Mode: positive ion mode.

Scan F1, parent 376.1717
72.081=67[C4H10N+] 84.044=21[C4H6NO+] 84.081=57[C5H10N+] 86.096=33[C5H12N+] 102.055=41[C4H8NO2+] 129.102=69[C6H13N2O+] 130.050=28[C5H8NO3+] 133.061=44[C4H9N2O3+] 148.060=67[C5H10NO4+] 183.113=76[C9H15N2O2+] 197.128=21[C10H17N2O2+] 201.123=100[C9H17N2O3+] 215.139=40[C10H19N2O3+] 229.118=12[C10H17N2O4+]
Tentatively Glu-Val-Glu, CC(C)C(NC(=O)C(N)CCC(=O)O)C(=O)NC(CCC(=O)O)C(=O)O or a related isomer (C15H25N3O8, [M+H]+). Class: Polypeptides. Observed at 1.2 min.
Possible structures for C15H25N3O8 [M+H]+ (probability): Glu-Val-Glu, CC(C)C(NC(=O)C(N)CCC(=O)O)C(=O)NC(CCC(=O)O)C(=O)O, p=0.60; none of these, p=0.40

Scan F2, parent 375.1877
72.081=20[C4H10N+] 84.081=62[C5H10N+] 86.096=47[C5H12N+] 102.055=13[C4H8NO2+] 129.066=9[C5H9N2O2+] 129.102=100[C6H13N2O+] 130.086=9[C6H12NO2+] 133.061=49[C4H9N2O3+] 147.113=14[C6H15N2O2+] 148.060=14[C5H10NO4+] 183.113=17[C9H15N2O2+] 197.128=26[C10H17N2O2+] 201.123=30[C9H17N2O3+] 215.139=51[C10H19N2O3+]
Tentatively Leu-Asn-Glu, CC(C)CC(N)C(=O)NC(CC(N)=O)C(=O)NC(CCC(=O)O)C(=O)O or a related isomer (C15H26N4O7, [M+H]+). Class: Polypeptides. Observed at 1.2 min.

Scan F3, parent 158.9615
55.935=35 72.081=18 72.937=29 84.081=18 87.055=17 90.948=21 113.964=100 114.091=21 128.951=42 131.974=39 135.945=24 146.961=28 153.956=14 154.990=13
Likely inorganic or metal-containing ion. Observed at 1.3 min.

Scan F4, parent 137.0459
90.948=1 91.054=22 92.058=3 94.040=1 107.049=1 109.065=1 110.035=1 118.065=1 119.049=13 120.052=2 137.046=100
Composition C5H5N4O+; not identified further. Observed at 1.3 min.

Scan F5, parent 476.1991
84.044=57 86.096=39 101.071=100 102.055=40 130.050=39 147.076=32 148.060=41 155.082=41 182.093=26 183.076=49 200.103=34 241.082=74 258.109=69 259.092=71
Fragments with one fitting formula: 155.082 C7H11N2O2+, 148.060 C5H10NO4+, 147.076 C5H11N2O3+, 130.050 C5H8NO3+, 102.055 C4H8NO2+, 101.071 C4H9N2O+, 86.096 C5H12N+, 84.044 C4H6NO+. Commonly read as 86.096 (leucine or isoleucine immonium), 84.044 (glutamate or glutamine fragment), though other structures fit. Ranked ion formulas (unconfirmed): C18H30N5O10+ (score 0.46, explains 100%). Observed at 1.3 min.

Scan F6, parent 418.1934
72.081=40[C4H10N+] 102.055=25[C4H8NO2+] 129.102=19[C6H13N2O+] 148.060=100[C5H10NO4+] 154.097=61[C7H12N3O+] 155.082=42[C7H11N2O2+] 172.108=47[C7H14N3O2+] 182.092=77[C8H12N3O2+] 200.103=32[C8H14N3O3+] 201.086=17[C8H13N2O4+] 219.097=45[C8H15N2O5+] 253.130=19[C11H17N4O3+] 271.140=18[C11H19N4O4+] 400.182=26[C16H26N5O7+ (loss of H2O)]
C16H28N5O8+; most likely C16H27N5O8 as [M+H]+. No structure assigned. Observed at 1.3 min.
Possible structures for C16H27N5O8 [M+H]+ (probability): CC(N)C(=O)NC(CCC(N)=O)C(=O)NC(C)C(=O)NC(CCC(=O)O)C(=O)O (in silico), p=0.04; CC(NC(=O)C(CCC(=O)O)NC(=O)C(C)NC(=O)C(N)CCC(N)=O)C(=O)O (in silico), p=0.04; COC(=O)C(CC(=O)O)NC(=O)C(C)NC(=O)C(CCC(N)=O)NC(=O)C(C)N (in silico), p=0.03; none of these, p=0.89

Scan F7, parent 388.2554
72.081=41[C4H10N+] 84.081=61[C5H10N+] 86.096=16[C5H12N+] 101.107=10[C5H13N2+] 129.102=100[C6H13N2O+] 130.050=14[C5H8NO3+] 147.076=38[C5H11N2O3+] 147.113=10[C6H15N2O2+] 171.149=37[C9H19N2O+] 197.165=8[C11H21N2O+] 215.139=9[C10H19N2O3+] 242.186=9[C12H24N3O2+] 260.161=11[C11H22N3O4+] 388.255=11[C17H34N5O5+ (precursor)]
C17H34N5O5+; most likely C17H33N5O5 as [M+H]+. No structure assigned. Class: Polypeptides. Observed at 1.3 min.
Possible structures for C17H33N5O5 [M+H]+ (probability): Lys-Leu-Gln, CC(C)CC(NC(=O)C(N)CCCCN)C(=O)NC(CCC(N)=O)C(=O)O, p=0.14; Lys-Ile-Gln, CCC(C)C(NC(=O)C(N)CCCCN)C(=O)NC(CCC(N)=O)C(=O)O, p=0.04; none of these, p=0.82

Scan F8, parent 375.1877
72.081=19[C4H10N+] 84.081=91[C5H10N+] 86.096=61[C5H12N+] 87.055=11[C3H7N2O+] 101.107=11[C5H13N2+] 129.102=100[C6H13N2O+] 130.086=20[C6H12NO2+] 133.061=58[C4H9N2O3+] 147.076=18[C5H11N2O3+] 147.113=34[C6H15N2O2+] 197.128=30[C10H17N2O2+] 201.123=29[C9H17N2O3+] 215.139=52[C10H19N2O3+] 262.138=11
Tentatively Leu-Asn-Glu, CC(C)CC(N)C(=O)NC(CC(N)=O)C(=O)NC(CCC(=O)O)C(=O)O or a related isomer (C15H26N4O7, [M+H]+). Class: Polypeptides. Observed at 1.3 min.

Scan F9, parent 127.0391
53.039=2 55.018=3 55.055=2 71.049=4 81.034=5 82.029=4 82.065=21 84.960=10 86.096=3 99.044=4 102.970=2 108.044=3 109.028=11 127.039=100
Precursor loses H2O to 109.028, CO to 99.044, CH2O2 to 81.034, C2H2O3 to 53.039. Fragments with one fitting formula: 109.028 C6H5O2+, 99.044 C5H7O2+, 82.029 C4H4NO+, 81.034 C5H5O+, 71.049 C4H7O+, 55.055 C4H7+, 55.018 C3H3O+, 53.039 C4H5+. Observed at 1.3 min.

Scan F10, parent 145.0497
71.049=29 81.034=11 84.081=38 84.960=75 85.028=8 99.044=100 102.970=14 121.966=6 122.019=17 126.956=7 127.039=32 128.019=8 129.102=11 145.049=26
Precursor loses H2O to 127.039, CH2O2 to 99.044, CH2O2 + H2O to 81.034, C2H2O3 to 71.049. Fragments with one fitting formula: 127.039 C6H7O3+, 99.044 C5H7O2+, 85.028 C4H5O2+, 81.034 C5H5O+, 71.049 C4H7O+. Observed at 1.4 min.

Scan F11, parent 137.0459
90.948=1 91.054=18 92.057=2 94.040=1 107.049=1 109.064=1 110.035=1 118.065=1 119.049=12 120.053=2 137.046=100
Composition C5H5N4O+; not identified further. Observed at 1.4 min.

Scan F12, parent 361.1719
72.081=13[C4H10N+] 86.096=100[C5H12N+] 87.055=8[C3H7N2O+] 129.102=20[C6H13N2O+] 133.061=27[C4H9N2O3+] 147.113=10[C6H15N2O2+] 183.113=13[C9H15N2O2+] 187.108=12[C8H15N2O3+] 187.144=14[C9H19N2O2+] 201.123=14[C9H17N2O3+] 229.118=7[C10H17N2O4+] 231.061=23[C8H11N2O6+] 248.087=20[C8H14N3O6+] 262.151=16
C14H25N4O7+; most likely C14H24N4O7 as [M+H]+. No structure assigned. Class: Polypeptides. Observed at 1.4 min.
Possible structures for C14H24N4O7 [M+H]+ (probability): Leu-Asn-Asp, CC(C)CC(N)C(=O)NC(CC(N)=O)C(=O)NC(CC(=O)O)C(=O)O, p=0.11; Ile-Asn-Asp, CCC(C)C(N)C(=O)NC(CC(N)=O)C(=O)NC(CC(=O)O)C(=O)O, p=0.06; none of these, p=0.83

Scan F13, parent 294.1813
84.081=56[C5H10N+] 101.107=9[C5H13N2+] 113.071=4 120.081=74[C8H10N+] 121.084=3 129.102=82[C6H13N2O+] 130.086=52[C6H12NO2+] 147.113=100[C6H15N2O2+] 148.116=2 231.149=3 259.144=5[C15H19N2O2+ (loss of H2O + NH3)] 276.170=5[C15H22N3O2+ (loss of H2O)] 277.154=4 294.181=20[C15H24N3O3+ (precursor)]
[M+H]+ of C15H23N3O3; probably phenylalanyllysine, NCCCCC(NC(=O)C(N)Cc1ccccc1)C(=O)O or a near isomer. Class: Carboxylic acids and derivatives. Observed at 1.4 min.
Possible structures for C15H23N3O3 [M+H]+ (probability): phenylalanyllysine, NCCCCC(NC(=O)C(N)Cc1ccccc1)C(=O)O, p=0.73; none of these, p=0.27

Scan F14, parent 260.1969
69.070=2 72.081=5[C4H10N+] 84.081=100[C5H10N+] 86.096=68[C5H12N+] 101.107=6[C5H13N2+] 129.102=23[C6H13N2O+] 130.050=17[C5H8NO3+] 130.086=6[C6H12NO2+] 143.118=3 147.076=37[C5H11N2O3+] 147.113=19[C6H15N2O2+] 148.060=5 243.170=15[C12H23N2O3+ (loss of NH3)] 260.197=13[C12H26N3O3+ (precursor)]
[M+H]+ of C12H25N3O3; probably H-Lys-Leu-OH, CC(C)CC(NC(=O)C(N)CCCCN)C(=O)O or a near isomer. Class: Carboxylic acids and derivatives. Observed at 1.5 min.
Possible structures for C12H25N3O3 [M+H]+ (probability): Lysyl-Isoleucine, CCC(C)C(NC(=O)C(N)CCCCN)C(=O)O, p=0.09; isoleucyl-lysine, CCC(C)C(N)C(=O)NC(CCCCN)C(=O)O, p=0.05; H-Lys-Leu-OH, CC(C)CC(NC(=O)C(N)CCCCN)C(=O)O, p=0.05; 6-amino-2-(2-aminohexanoylamino)hexanoic acid, CCCCC(N)C(=O)NC(CCCCN)C(=O)O, p=0.03; none of these, p=0.78

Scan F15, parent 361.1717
72.081=31[C4H10N+] 84.081=32[C5H10N+] 86.096=100[C5H12N+] 129.102=88[C6H13N2O+] 133.061=17[C4H9N2O3+] 134.045=12[C4H8NO4+] 147.113=13[C6H15N2O2+] 183.113=26[C9H15N2O2+] 187.108=8[C8H15N2O3+] 187.144=20[C9H19N2O2+] 197.164=7[C11H21N2O+] 201.123=24[C9H17N2O3+] 231.061=14[C8H11N2O6+] 248.088=13[C8H14N3O6+]
C14H25N4O7+; most likely C14H24N4O7 as [M+H]+. No structure assigned. Class: Polypeptides. Observed at 1.5 min.
Possible structures for C14H24N4O7 [M+H]+ (probability): Leu-Asn-Asp, CC(C)CC(N)C(=O)NC(CC(N)=O)C(=O)NC(CC(=O)O)C(=O)O, p=0.11; Ile-Asn-Asp, CCC(C)C(N)C(=O)NC(CC(N)=O)C(=O)NC(CC(=O)O)C(=O)O, p=0.06; none of these, p=0.83

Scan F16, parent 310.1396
84.044=7[C4H6NO+] 101.071=3 107.049=4 119.049=3 130.050=43[C5H8NO3+] 136.076=100[C8H10NO+] 137.079=4 147.044=10[C9H7O2+] 147.076=81[C5H11N2O3+] 181.097=5[C9H13N2O2+] 276.087=4 310.141=2[C14H20N3O5+ (precursor)]
[M+H]+ of C14H19N3O5; probably tyrosylglutamine, NC(=O)CCC(NC(=O)C(N)Cc1ccc(O)cc1)C(=O)O or a near isomer. Class: Carboxylic acids and derivatives. Observed at 1.5 min.
Possible structures for C14H19N3O5 [M+H]+ (probability): tyrosylglutamine, NC(=O)CCC(NC(=O)C(N)Cc1ccc(O)cc1)C(=O)O, p=0.77; none of these, p=0.23

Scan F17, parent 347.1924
72.081=22[C4H10N+] 84.044=11[C4H6NO+] 84.081=16[C5H10N+] 86.096=62[C5H12N+] 129.102=21[C6H13N2O+] 130.050=75[C5H8NO3+] 133.061=11[C4H9N2O3+] 147.076=100[C5H11N2O3+] 173.128=92[C8H17N2O2+] 187.108=12[C8H15N2O3+] 187.144=13[C9H19N2O2+] 215.139=17[C10H19N2O3+] 217.082=12[C8H13N2O5+] 234.108=14[C8H16N3O5+]
C14H27N4O6+; most likely C14H26N4O6 as [M+H]+. No structure assigned. Class: Polypeptides. Observed at 1.5 min.
Possible structures for C14H26N4O6 [M+H]+ (probability): Leu-Ser-Gln, CC(C)CC(N)C(=O)NC(CO)C(=O)NC(CCC(N)=O)C(=O)O, p=0.08; Ser-Leu-Gln, CC(C)CC(NC(=O)C(N)CO)C(=O)NC(CCC(N)=O)C(=O)O, p=0.06; none of these, p=0.86

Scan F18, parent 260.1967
84.044=5[C4H6NO+] 84.081=96[C5H10N+] 86.096=100[C5H12N+] 101.107=6[C5H13N2+] 129.102=23[C6H13N2O+] 130.050=43[C5H8NO3+] 130.086=5[C6H12NO2+] 131.118=3 147.076=100[C5H11N2O3+] 147.113=19[C6H15N2O2+] 148.061=7 148.080=3 243.170=13[C12H23N2O3+ (loss of NH3)] 260.197=12[C12H26N3O3+ (precursor)]
[M+H]+ of C12H25N3O3; probably H-Lys-Leu-OH, CC(C)CC(NC(=O)C(N)CCCCN)C(=O)O or a near isomer. Class: Carboxylic acids and derivatives. Observed at 1.6 min.
Possible structures for C12H25N3O3 [M+H]+ (probability): Lysyl-Isoleucine, CCC(C)C(NC(=O)C(N)CCCCN)C(=O)O, p=0.09; isoleucyl-lysine, CCC(C)C(N)C(=O)NC(CCCCN)C(=O)O, p=0.05; H-Lys-Leu-OH, CC(C)CC(NC(=O)C(N)CCCCN)C(=O)O, p=0.05; 6-amino-2-(2-aminohexanoylamino)hexanoic acid, CCCCC(N)C(=O)NC(CCCCN)C(=O)O, p=0.03; none of these, p=0.78

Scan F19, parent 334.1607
60.045=10[C2H6NO+] 72.081=12[C4H10N+] 84.081=4[C5H10N+] 86.096=100[C5H12N+] 104.053=7 134.045=10[C4H8NO4+] 147.113=6[C6H15N2O2+] 159.113=4[C7H15N2O2+] 173.128=26[C8H17N2O2+] 187.071=5[C7H11N2O4+] 187.108=8[C8H15N2O3+] 201.124=8[C9H17N2O3+] 203.066=6[C7H11N2O5+] 221.077=27[C7H13N2O6+]
C13H24N3O7+; most likely C13H23N3O7 as [M+H]+. No structure assigned. Class: Polypeptides. Observed at 1.6 min.
Possible structures for C13H23N3O7 [M+H]+ (probability): Ile-Ser-Asp, CCC(C)C(N)C(=O)NC(CO)C(=O)NC(CC(=O)O)C(=O)O, p=0.04; Ile-Asp-Ser, CCC(C)C(N)C(=O)NC(CC(=O)O)C(=O)NC(CO)C(=O)O, p=0.03; Leu-Ser-Asp, CC(C)CC(N)C(=O)NC(CO)C(=O)NC(CC(=O)O)C(=O)O, p=0.03; none of these, p=0.90

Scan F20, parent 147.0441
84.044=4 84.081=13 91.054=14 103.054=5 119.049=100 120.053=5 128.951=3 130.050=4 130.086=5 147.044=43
Precursor loses CO to 119.049. Fragments with one fitting formula: 103.054 C8H7+, 91.054 C7H7+, 84.081 C5H10N+. Observed at 1.6 min.

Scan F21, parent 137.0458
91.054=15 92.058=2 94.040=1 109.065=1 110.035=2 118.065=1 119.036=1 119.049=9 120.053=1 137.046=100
Composition C5H5N4O+; not identified further. Observed at 1.6 min.

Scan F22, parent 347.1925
60.045=6[C2H6NO+] 72.081=20[C4H10N+] 84.044=10[C4H6NO+] 84.081=16[C5H10N+] 86.096=34[C5H12N+] 87.055=7[C3H7N2O+] 101.071=8[C4H9N2O+] 129.102=17[C6H13N2O+] 130.050=68[C5H8NO3+] 143.118=10[C7H15N2O+] 147.076=100[C5H11N2O3+] 173.128=84[C8H17N2O2+] 201.123=6[C9H17N2O3+] 215.139=9[C10H19N2O3+]
C14H27N4O6+; most likely C14H26N4O6 as [M+H]+. No structure assigned. Class: Polypeptides. Observed at 1.6 min.
Possible structures for C14H26N4O6 [M+H]+ (probability): Leu-Ser-Gln, CC(C)CC(N)C(=O)NC(CO)C(=O)NC(CCC(N)=O)C(=O)O, p=0.08; Ser-Leu-Gln, CC(C)CC(NC(=O)C(N)CO)C(=O)NC(CCC(N)=O)C(=O)O, p=0.06; none of these, p=0.86

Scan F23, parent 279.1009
56.050=23[C3H6N+] 84.044=48[C4H6NO+] 84.081=13[C5H10N+] 86.096=22[C5H12N+] 102.055=18[C4H8NO2+] 104.053=61[C4H10NS+] 129.102=11[C6H13N2O+] 130.050=10[C5H8NO3+] 133.032=18[C5H9O2S+] 150.058=100[C5H12NO2S+] 166.053=27[C5H12NO3S+] 167.081=93[C8H11N2O2+] 213.087=71[C9H13N2O4+ (loss of CH6OS)] 261.089=14
Tentatively Glu-Met, CSCCC(NC(=O)C(N)CCC(=O)O)C(=O)O or a related isomer (C10H18N2O5S, [M+H]+). Class: Carboxylic acids and derivatives. Observed at 1.6 min.
Possible structures for C10H18N2O5S [M+H]+ (probability): Glu-Met, CSCCC(NC(=O)C(N)CCC(=O)O)C(=O)O, p=0.52; gamma-Glutamylmethionine, CSCCC(NC(=O)CCC(N)C(=O)O)C(=O)O, p=0.05; none of these, p=0.43

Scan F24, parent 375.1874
70.065=7[C4H8N+] 86.096=100[C5H12N+] 129.102=6[C6H13N2O+] 131.118=17[C6H15N2O+] 133.061=6[C4H9N2O3+] 141.102=5[C7H13N2O+] 147.076=5[C5H11N2O3+] 183.113=8[C9H15N2O2+] 200.140=9[C9H18N3O2+] 215.138=7[C10H19N2O3+] 228.050=6[C9H10NO6+] 244.093=11[C9H14N3O5+] 245.077=17[C9H13N2O6+] 262.103=14[C9H16N3O6+]
Tentatively Leu-Asp-Gln, CC(C)CC(N)C(=O)NC(CC(=O)O)C(=O)NC(CCC(N)=O)C(=O)O or a related isomer (C15H26N4O7, [M+H]+). Observed at 1.6 min.

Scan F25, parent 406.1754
83.060=32[C4H7N2+] 84.044=82[C4H6NO+] 101.071=26[C4H9N2O+] 104.053=41[C4H10NS+] 128.082=38[C5H10N3O+] 129.066=100[C5H9N2O2+] 146.093=26[C5H12N3O2+] 150.058=67[C5H12NO2S+] 211.119=56[C9H15N4O2+] 212.103=38[C9H14N3O3+] 239.114=58[C10H15N4O3+] 240.098=54[C10H14N3O4+] 261.090=51[C10H17N2O4S+] 388.164=38[C15H26N5O5S+ (loss of H2O)]
Tentatively Gln-Gln-Met, CSCCC(NC(=O)C(CCC(N)=O)NC(=O)C(N)CCC(N)=O)C(=O)O or a related isomer (C15H27N5O6S, [M+H]+). Class: Polypeptides. Observed at 1.6 min.
Possible structures for C15H27N5O6S [M+H]+ (probability): Gln-Gln-Met, CSCCC(NC(=O)C(CCC(N)=O)NC(=O)C(N)CCC(N)=O)C(=O)O, p=0.53; none of these, p=0.47

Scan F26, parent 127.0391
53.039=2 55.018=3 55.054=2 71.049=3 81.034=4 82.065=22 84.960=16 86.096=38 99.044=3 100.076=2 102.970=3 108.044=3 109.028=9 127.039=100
Precursor loses H2O to 109.028, CH2O2 to 81.034. Fragments with one fitting formula: 109.028 C6H5O2+, 99.044 C5H7O2+, 81.034 C5H5O+, 71.049 C4H7O+, 55.018 C3H3O+, 53.039 C4H5+. Observed at 1.7 min.

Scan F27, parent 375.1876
70.065=28[C4H8N+] 72.081=14[C4H10N+] 86.096=100[C5H12N+] 131.118=21[C6H15N2O+] 133.061=16[C4H9N2O3+] 148.060=12[C5H10NO4+] 183.113=19[C9H15N2O2+] 197.128=8[C10H17N2O2+] 201.123=13[C9H17N2O3+] 215.139=16[C10H19N2O3+] 217.118=28[C9H17N2O4+] 244.093=12[C9H14N3O5+] 245.076=20[C9H13N2O6+] 262.103=11[C9H16N3O6+]
Tentatively Leu-Asp-Gln, CC(C)CC(N)C(=O)NC(CC(=O)O)C(=O)NC(CCC(N)=O)C(=O)O or a related isomer (C15H26N4O7, [M+H]+). Observed at 1.7 min.

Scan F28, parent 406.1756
83.060=32[C4H7N2+] 84.044=80[C4H6NO+] 101.071=34[C4H9N2O+] 104.053=32[C4H10NS+] 128.082=41[C5H10N3O+] 129.066=100[C5H9N2O2+] 146.092=30[C5H12N3O2+] 150.058=73[C5H12NO2S+] 211.119=55[C9H15N4O2+] 212.103=34[C9H14N3O3+] 239.114=59[C10H15N4O3+] 240.098=59[C10H14N3O4+] 261.090=43[C10H17N2O4S+] 388.164=31[C15H26N5O5S+ (loss of H2O)]
Tentatively Gln-Gln-Met, CSCCC(NC(=O)C(CCC(N)=O)NC(=O)C(N)CCC(N)=O)C(=O)O or a related isomer (C15H27N5O6S, [M+H]+). Class: Polypeptides. Observed at 1.7 min.
Possible structures for C15H27N5O6S [M+H]+ (probability): Gln-Gln-Met, CSCCC(NC(=O)C(CCC(N)=O)NC(=O)C(N)CCC(N)=O)C(=O)O, p=0.53; none of these, p=0.47

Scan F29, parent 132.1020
72.937=21 86.096=100[C5H12N+ (loss of CH2O2)] 87.100=4 90.948=4 113.964=14 132.102=3[C6H14NO2+ (precursor)]
Tentatively Isoleucine, CCC(C)C(N)C(=O)O or a related isomer (C6H13NO2, [M+H]+). Class: Carboxylic acids and derivatives. Observed at 1.8 min.
Possible structures for C6H13NO2 [M+H]+ (probability): Isoleucine, CCC(C)C(N)C(=O)O, p=0.61; Leucine, CC(C)CC(N)C(=O)O, p=0.06; none of these, p=0.33

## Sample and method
Study organism: Mammalia
Instrument: Q Exactive
Study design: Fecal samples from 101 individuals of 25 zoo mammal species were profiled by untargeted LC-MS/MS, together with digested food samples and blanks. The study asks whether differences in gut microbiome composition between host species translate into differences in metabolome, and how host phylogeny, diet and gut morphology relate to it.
Method: LC-MS/MS, Q Exactive, DDA
Material: in vitro digested food
Extract: 50% methanol
Study: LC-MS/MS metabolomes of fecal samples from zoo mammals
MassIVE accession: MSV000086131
